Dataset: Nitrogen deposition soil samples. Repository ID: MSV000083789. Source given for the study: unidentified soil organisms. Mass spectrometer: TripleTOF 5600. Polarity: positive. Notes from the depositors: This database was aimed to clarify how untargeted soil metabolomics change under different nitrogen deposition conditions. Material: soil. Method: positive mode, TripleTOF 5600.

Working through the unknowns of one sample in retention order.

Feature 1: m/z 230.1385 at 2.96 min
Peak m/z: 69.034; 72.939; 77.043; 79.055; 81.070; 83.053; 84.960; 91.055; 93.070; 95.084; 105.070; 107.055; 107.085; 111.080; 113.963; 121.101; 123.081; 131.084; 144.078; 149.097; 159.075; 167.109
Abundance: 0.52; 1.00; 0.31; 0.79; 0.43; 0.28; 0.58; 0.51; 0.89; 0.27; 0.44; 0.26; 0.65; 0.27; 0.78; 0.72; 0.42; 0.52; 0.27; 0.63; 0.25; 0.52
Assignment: Best ion formula, uncertain: C11H20NO4+. (p = 0.57).
Annotated peaks: m/z 69.034 C4H5O+; m/z 79.055 C6H7+; m/z 81.070 C6H9+; m/z 91.055 C7H7+; m/z 93.070 C7H9+; m/z 95.084 C7H11+; m/z 105.070 C8H9+; m/z 107.085 C8H11+; m/z 111.080 C7H11O+; m/z 121.101 C9H13+; m/z 123.081 C8H11O+; m/z 149.097 C10H13O+

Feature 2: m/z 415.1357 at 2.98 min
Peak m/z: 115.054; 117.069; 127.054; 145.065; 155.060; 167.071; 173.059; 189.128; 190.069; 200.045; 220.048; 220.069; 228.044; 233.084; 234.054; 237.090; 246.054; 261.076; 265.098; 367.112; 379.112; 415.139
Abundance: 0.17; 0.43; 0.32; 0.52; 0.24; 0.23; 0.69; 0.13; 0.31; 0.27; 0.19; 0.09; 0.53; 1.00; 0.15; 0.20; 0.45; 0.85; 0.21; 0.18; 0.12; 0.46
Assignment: Ranked ion formulas (unconfirmed): C17H23N2O10+ (score 0.15, explains 95%).

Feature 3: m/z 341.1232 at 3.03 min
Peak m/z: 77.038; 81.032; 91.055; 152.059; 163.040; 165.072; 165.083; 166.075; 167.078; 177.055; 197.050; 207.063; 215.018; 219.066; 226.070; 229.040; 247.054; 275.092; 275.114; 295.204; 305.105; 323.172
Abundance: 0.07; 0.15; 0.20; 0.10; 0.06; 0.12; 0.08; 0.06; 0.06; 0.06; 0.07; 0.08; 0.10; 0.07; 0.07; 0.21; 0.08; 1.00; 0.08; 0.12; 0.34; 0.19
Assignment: Neutral losses: 2 H2O to 305.105. Low-mass fragments fit 91.055 C7H7+.

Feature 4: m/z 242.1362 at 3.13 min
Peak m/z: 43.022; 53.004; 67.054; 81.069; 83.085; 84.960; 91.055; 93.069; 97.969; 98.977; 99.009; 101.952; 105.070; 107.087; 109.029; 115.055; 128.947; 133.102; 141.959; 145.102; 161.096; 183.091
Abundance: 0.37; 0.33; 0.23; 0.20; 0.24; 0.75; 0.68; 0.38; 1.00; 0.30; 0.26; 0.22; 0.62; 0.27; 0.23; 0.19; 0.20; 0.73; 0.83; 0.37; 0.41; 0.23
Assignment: Low-mass fragments fit 83.085 C6H11+.

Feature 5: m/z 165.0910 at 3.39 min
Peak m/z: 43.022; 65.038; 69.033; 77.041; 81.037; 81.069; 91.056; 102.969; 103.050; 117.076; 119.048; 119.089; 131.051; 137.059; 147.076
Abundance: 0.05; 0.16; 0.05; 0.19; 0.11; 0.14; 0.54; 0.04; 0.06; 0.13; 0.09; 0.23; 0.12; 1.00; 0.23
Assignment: C10H13O2+; most likely C10H12O2 as [M+H]+. No structure assigned. (p = 0.87).
Ranked candidates for C10H12O2 [M+H]+: Ethyl phenylacetate, CCOC(=O)Cc1ccccc1, p=0.13; Ethyl 4-methylbenzoate, CCOC(=O)c1ccc(C)cc1, p=0.04; other, p=0.83
Annotated peaks: m/z 65.038 C5H5+; m/z 69.033 C4H5O+; m/z 81.069 C6H9+; m/z 91.056 C7H7+; m/z 119.048 C8H7O+; m/z 131.051 C9H7O+; m/z 137.059 C8H9O2+

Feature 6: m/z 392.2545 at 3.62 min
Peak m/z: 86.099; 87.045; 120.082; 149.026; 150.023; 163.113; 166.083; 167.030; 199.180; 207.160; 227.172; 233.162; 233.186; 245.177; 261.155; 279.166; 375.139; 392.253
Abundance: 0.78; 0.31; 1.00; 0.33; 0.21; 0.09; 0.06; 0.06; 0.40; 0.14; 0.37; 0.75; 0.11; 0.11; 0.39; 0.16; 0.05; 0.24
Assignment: [M+H]+ of C21H33N3O4; a weak lead is Leu-Phe-Ile, CCC(C)C(NC(=O)C(Cc1ccccc1)NC(=O)C(N)CC(C)C)C(=O)O or something close to it. (p = 0.53).
Ranked candidates for C21H33N3O4 [M+H]+: Ile-Phe-Ile, CCC(C)C(N)C(=O)NC(Cc1ccccc1)C(=O)NC(C(=O)O)C(C)CC, p=0.09; Leu-Phe-Ile, CCC(C)C(NC(=O)C(Cc1ccccc1)NC(=O)C(N)CC(C)C)C(=O)O, p=0.07; Leu-Phe-Leu, CC(C)CC(N)C(=O)NC(Cc1ccccc1)C(=O)NC(CC(C)C)C(=O)O, p=0.05; Ile-Phe-Leu, CCC(C)C(N)C(=O)NC(Cc1ccccc1)C(=O)NC(CC(C)C)C(=O)O, p=0.03; other, p=0.76
Annotated peaks: m/z 87.045 C4H7O2+; m/z 120.082 C8H10N+; m/z 163.113 C11H15O+; m/z 166.083 C4H12N3O4+; m/z 199.180 C11H23N2O+; m/z 207.160 C10H23O4+; m/z 233.186 C11H25N2O3+; m/z 392.253 C21H34N3O4+ (precursor)

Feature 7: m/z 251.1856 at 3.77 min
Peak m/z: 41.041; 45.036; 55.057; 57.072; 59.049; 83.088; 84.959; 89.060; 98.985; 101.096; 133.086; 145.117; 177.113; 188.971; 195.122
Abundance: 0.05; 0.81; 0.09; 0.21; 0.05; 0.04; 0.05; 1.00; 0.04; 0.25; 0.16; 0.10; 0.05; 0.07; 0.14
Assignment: [M+H]+ of C12H26O5; a weak lead is Tetraethyleneglycol monobutyl ether, CCCCOCCOCCOCCOCCO or something close to it. Likely class: Organooxygen compounds. (p = 0.58).
Ranked candidates for C12H26O5 [M+H]+: Tetraethyleneglycol monobutyl ether, CCCCOCCOCCOCCOCCO, p=0.36; other, p=0.64
Annotated peaks: m/z 59.049 C3H7O+; m/z 89.060 C4H9O2+; m/z 101.096 C6H13O+; m/z 133.086 C6H13O3+; m/z 177.113 C8H17O4+; m/z 195.122 C8H19O5+

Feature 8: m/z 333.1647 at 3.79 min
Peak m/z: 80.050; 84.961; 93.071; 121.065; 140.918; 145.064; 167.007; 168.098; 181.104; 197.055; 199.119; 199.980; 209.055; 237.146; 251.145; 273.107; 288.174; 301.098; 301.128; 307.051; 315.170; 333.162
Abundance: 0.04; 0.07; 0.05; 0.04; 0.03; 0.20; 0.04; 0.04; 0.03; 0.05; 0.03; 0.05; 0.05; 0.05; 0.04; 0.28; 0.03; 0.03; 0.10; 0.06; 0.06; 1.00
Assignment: Low-mass fragments fit 93.071 C7H9+, 80.050 C5H6N+.
